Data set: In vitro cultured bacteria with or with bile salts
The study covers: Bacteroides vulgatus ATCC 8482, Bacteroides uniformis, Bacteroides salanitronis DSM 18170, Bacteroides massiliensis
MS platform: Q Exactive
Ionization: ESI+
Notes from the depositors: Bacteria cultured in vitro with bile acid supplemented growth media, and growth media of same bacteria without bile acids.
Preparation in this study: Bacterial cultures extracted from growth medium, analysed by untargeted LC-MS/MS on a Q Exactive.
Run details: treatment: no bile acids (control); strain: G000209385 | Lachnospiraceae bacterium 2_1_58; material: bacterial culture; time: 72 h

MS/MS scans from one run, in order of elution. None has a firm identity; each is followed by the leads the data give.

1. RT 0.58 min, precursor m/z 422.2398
70.065 | 183 [C4H8N+]
72.081 | 50 [C4H10N+]
74.060 | 41 [C3H8NO+]
84.081 | 999 [C5H10N+]
85.084 | 46
86.096 | 202 [C5H12N+]
101.107 | 74 [C5H13N2+]
120.081 | 70 [C8H10N+]
129.102 | 936 [C6H13N2O+]
130.050 | 62 [C5H8NO3+]
130.106 | 60
136.076 | 79 [C8H10NO+]
147.077 | 94 [C5H11N2O3+]
155.118 | 50 [C8H15N2O+]
166.086 | 75 [C9H12NO2+]
200.140 | 70 [C9H18N3O2+]
276.166 | 59 [C10H22N5O4+ loss of C10H10O]
422.239 | 167 [precursor]
-> Likely formula C20H31N5O5 ([M+H]+, ion C20H32N5O5+). Estimated probability 0.81.

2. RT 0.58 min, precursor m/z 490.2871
70.065 | 264 [C4H8N+]
72.081 | 488 [C4H10N+]
74.060 | 123 [C3H8NO+]
84.044 | 119 [C4H6NO+]
84.081 | 968 [C5H10N+]
86.096 | 351 [C5H12N+]
102.055 | 90 [C4H8NO2+]
129.102 | 999 [C6H13N2O+]
159.076 | 101 [C6H11N2O3+]
186.124 | 133 [C8H16N3O2+]
187.072 | 151 [C7H11N2O4+]
201.124 | 89 [C9H17N2O3+]
203.103 | 125 [C8H15N2O4+]
230.113 | 76 [C9H16N3O4+]
231.098 | 115 [C9H15N2O5+]
278.154 | 90
286.140 | 111 [C12H20N3O5+]
490.286 | 97 [precursor]
-> Likely formula C21H39N5O8 ([M+H]+, ion C21H40N5O8+). Estimated probability 0.84.

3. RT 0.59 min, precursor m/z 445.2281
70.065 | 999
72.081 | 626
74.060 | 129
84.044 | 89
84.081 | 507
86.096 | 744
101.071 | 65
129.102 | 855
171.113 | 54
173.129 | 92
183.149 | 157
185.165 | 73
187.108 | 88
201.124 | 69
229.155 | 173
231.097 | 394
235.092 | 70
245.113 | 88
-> Low-mass fragments fit 173.129 C8H17N2O2+, 129.102 C6H13N2O+, 101.071 C4H9N2O+, 86.096 C5H12N+, 84.081 C5H10N+, 84.044 C4H6NO+, 74.060 C3H8NO+, 72.081 C4H10N+, 70.065 C4H8N+. No formula scored well. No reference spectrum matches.
